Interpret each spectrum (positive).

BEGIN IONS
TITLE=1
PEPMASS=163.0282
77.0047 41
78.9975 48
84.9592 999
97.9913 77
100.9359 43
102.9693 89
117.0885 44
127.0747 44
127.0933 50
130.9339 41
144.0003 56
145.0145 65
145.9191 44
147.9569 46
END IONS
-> Likely inorganic or metal-containing ion. Eluted at 0.3 min.

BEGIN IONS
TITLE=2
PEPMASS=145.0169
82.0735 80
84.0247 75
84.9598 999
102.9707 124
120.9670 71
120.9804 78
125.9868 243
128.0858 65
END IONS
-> Likely inorganic or metal-containing ion. Eluted at 0.3 min.

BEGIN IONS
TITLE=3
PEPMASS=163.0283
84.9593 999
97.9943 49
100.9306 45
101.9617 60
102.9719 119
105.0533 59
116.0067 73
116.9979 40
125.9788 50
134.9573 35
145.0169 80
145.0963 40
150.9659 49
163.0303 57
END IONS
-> Likely inorganic or metal-containing ion. Eluted at 0.4 min.

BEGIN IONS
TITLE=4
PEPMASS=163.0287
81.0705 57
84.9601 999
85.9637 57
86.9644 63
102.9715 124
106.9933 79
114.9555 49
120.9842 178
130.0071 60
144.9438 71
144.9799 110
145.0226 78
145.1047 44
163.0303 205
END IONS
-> Likely inorganic or metal-containing ion. Eluted at 0.4 min.

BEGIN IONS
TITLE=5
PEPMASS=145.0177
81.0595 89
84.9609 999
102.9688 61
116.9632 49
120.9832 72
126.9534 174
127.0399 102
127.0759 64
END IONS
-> Likely inorganic or metal-containing ion. A better scan would help confirm this. Eluted at 0.4 min.

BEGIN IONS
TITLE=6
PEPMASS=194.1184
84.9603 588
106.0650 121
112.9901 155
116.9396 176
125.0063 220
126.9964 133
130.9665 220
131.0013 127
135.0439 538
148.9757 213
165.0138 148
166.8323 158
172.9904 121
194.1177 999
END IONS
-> Mass differences fit C3H9N to 135.0439. By mass alone: 106.0650 C7H8N+. Eluted at 0.6 min.

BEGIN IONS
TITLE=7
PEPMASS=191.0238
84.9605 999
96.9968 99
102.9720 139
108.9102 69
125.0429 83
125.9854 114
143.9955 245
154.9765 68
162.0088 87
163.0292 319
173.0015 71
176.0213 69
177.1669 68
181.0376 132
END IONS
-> Mass differences fit CO to 163.0292. Eluted at 0.6 min.

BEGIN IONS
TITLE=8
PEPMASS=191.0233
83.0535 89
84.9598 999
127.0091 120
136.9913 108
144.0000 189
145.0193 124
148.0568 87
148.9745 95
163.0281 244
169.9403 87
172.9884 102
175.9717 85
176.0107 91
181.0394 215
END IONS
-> Mass differences fit CO to 163.0281, 3 H2O to 136.9913. Eluted at 0.6 min.

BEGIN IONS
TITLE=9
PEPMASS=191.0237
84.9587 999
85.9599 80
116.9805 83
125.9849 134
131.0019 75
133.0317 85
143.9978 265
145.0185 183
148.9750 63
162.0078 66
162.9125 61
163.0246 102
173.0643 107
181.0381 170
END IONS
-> Mass differences fit CH2O2 to 145.0185. Eluted at 0.6 min.

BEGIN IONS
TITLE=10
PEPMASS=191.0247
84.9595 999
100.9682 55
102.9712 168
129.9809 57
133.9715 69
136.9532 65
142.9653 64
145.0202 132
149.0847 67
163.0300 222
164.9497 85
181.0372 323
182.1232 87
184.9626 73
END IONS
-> Mass differences fit CO to 163.0300, CH2O2 to 145.0202. Eluted at 0.7 min.

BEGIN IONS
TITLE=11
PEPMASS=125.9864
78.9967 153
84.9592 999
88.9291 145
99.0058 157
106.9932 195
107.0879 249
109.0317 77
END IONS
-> Likely inorganic or metal-containing ion. Eluted at 0.9 min.

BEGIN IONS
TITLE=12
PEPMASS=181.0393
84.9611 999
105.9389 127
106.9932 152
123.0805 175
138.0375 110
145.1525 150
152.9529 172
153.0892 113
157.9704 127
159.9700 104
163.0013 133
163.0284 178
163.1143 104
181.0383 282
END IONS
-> Best ion formula, uncertain: C11H5N2O+. Possibly formed in the source. Much of the strong signal is not assigned to this ion. Eluted at 0.9 min.

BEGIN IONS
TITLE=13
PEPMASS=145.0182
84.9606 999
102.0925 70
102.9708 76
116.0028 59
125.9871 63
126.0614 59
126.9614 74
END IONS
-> Likely inorganic or metal-containing ion. Eluted at 0.9 min.

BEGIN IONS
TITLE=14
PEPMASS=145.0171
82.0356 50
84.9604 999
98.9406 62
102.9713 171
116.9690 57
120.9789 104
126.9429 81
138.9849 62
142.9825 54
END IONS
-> Likely inorganic or metal-containing ion. Eluted at 0.9 min.

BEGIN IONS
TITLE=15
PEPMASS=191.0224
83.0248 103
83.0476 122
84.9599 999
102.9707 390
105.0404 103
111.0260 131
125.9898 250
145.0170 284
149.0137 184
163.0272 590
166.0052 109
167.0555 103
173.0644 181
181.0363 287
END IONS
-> Mass differences fit CO to 163.0272, CH2O2 to 145.0170. By mass alone: 83.0248 C3H3N2O+. Eluted at 1.0 min.

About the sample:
MS platform: maXis 4G
Run type: blank
Title: Nobel twin study blood plasma
Keywords: blood, serum, twins, NAFLD, Cirrhosis
MassIVE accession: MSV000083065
